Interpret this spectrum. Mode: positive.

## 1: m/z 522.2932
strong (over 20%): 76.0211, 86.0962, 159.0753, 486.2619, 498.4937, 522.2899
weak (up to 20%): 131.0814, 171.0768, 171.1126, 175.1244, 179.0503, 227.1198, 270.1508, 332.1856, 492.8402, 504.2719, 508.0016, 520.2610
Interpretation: By mass alone: 159.0753 C6H11N2O3+, 86.0962 C5H12N+. It comes off at 337 s.

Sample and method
Sample origin: Mus musculus
Mass spectrometer: maXis
Data set: CalTech murine model autism study
